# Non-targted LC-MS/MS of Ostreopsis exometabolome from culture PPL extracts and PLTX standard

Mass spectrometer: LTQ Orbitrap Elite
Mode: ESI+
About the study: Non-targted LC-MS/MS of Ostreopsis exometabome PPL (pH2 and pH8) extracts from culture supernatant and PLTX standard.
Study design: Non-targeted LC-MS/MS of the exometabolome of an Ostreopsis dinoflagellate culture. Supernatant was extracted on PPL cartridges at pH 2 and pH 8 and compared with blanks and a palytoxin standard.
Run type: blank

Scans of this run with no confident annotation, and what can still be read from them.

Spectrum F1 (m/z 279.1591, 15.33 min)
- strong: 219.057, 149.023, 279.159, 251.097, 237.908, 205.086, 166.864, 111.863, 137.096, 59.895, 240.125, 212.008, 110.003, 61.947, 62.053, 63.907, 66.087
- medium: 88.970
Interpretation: Ion formula probably C16H23O4+.

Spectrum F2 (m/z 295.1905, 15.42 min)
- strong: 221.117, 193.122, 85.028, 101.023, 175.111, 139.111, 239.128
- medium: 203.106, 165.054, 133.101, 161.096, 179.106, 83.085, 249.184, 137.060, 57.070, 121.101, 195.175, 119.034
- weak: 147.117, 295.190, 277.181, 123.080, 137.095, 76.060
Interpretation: C17H27O4+; most likely C17H26O4 as [M+H]+. No structure assigned. (p = 0.87).
Assigned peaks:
- 295.190 C17H27O4+ (precursor)
- 249.184 C16H25O2+ loss of CH2O2
- 239.128 C13H19O4+ loss of C4H8
- 221.117 C13H17O3+ loss of C4H10O
- 195.175 C13H23O+ loss of C4H4O3
- 193.122 C12H17O2+ loss of C5H10O2
- 179.106 C11H15O2+ loss of C6H12O2
- 175.111 C12H15O+ loss of C5H12O3
- 165.054 C9H9O3+ loss of C8H18O
- 161.096 C11H13O+ loss of C6H14O3
- 147.117 C11H15+ loss of C6H12O4
- 139.111 C9H15O+ loss of C8H12O3
- 137.060 C8H9O2+ loss of C9H18O2
- 133.101 C10H13+ loss of C7H14O4
- 121.101 C9H13+ loss of C8H14O4
- 119.034 C4H7O4+ loss of C13H20
- 101.023 C4H5O3+ loss of C13H22O
- 85.028 C4H5O2+
- 83.085 C6H11+
- 57.070 C4H9+

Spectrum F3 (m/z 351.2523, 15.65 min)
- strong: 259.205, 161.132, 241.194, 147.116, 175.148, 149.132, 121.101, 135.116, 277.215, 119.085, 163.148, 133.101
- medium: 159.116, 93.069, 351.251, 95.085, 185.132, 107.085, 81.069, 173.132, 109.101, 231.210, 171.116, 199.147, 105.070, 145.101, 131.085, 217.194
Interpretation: Probably MG 18:4, C21H34O4, as [M+H]+. (p = 0.73).
Assigned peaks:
- 351.251 C21H35O4+ (precursor)
- 277.215 C18H29O2+ loss of C3H6O2
- 259.205 C18H27O+ loss of C3H8O3
- 241.194 C18H25+ loss of C3H10O4
- 231.210 C17H27+ loss of C4H8O4
- 217.194 C16H25+ loss of C5H10O4
- 185.132 C14H17+ loss of C7H18O4
- 175.148 C13H19+ loss of C8H16O4
- 173.132 C13H17+ loss of C8H18O4
- 171.116 C13H15+ loss of C8H20O4
- 163.148 C12H19+ loss of C9H16O4
- 161.132 C12H17+ loss of C9H18O4
- 159.116 C12H15+ loss of C9H20O4
- 149.132 C11H17+
- 147.116 C11H15+
- 145.101 C11H13+
- 135.116 C10H15+
- 133.101 C10H13+
- 131.085 C10H11+
- 121.101 C9H13+
- 119.085 C9H11+
- 109.101 C8H13+
- 107.085 C8H11+
- 105.070 C8H9+
- 95.085 C7H11+
- 93.069 C7H9+
- 81.069 C6H9+

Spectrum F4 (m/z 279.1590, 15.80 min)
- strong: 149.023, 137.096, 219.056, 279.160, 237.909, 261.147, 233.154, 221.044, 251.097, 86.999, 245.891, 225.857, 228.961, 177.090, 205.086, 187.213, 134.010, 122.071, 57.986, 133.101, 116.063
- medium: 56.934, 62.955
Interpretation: C16H23O4+; most likely C16H22O4 as [M+H]+. No structure assigned.

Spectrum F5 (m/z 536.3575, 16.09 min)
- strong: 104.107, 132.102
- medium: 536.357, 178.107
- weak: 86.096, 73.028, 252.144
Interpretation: Tentative formulas, best first: C30H50NO7+ 0.86. The first would be C30H49NO7 as [M+H]+. Under C30H50NO7+: assigned ions: 178.107 C7H16NO4+, 132.102 C6H14NO2+, 104.107 C5H14NO+, 86.096 C5H12N+. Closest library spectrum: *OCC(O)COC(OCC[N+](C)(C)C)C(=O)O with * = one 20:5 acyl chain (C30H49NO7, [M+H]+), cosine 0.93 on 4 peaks; too weak to name it.

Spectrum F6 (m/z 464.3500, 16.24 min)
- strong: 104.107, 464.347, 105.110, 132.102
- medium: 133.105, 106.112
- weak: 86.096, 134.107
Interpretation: By mass alone: 132.102 C6H14NO2+, 104.107 C5H14NO+.

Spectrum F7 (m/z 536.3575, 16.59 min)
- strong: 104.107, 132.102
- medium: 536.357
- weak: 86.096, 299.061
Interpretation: Tentative formulas, best first: C30H50NO7+ 0.83. The first would be C30H49NO7 as [M+H]+. Under C30H50NO7+: fragments: 132.102 C6H14NO2+, 104.107 C5H14NO+.

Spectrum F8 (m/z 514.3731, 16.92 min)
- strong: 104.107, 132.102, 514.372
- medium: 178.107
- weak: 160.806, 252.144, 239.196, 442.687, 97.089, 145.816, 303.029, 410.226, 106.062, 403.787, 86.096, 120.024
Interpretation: [M+H]+ of C28H51NO7; a weak lead is LDGCC 18:2, CCCCCC=CCC=CCCCCCCCC(=O)OCC(O)COC(OCC[N+](C)(C)C)C(=O)[O-] or something close to it. Likely class: Fatty Acyls. (p = 0.53).
Chance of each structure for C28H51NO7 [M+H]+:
- 53% LDGCC 18:2, CCCCCC=CCC=CCCCCCCCC(=O)OCC(O)COC(OCC[N+](C)(C)C)C(=O)[O-]
- 47% none of these
Assigned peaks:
- 514.372 C28H52NO7+ (precursor)
- 178.107 C7H16NO4+
- 132.102 C6H14NO2+
- 104.107 C5H14NO+
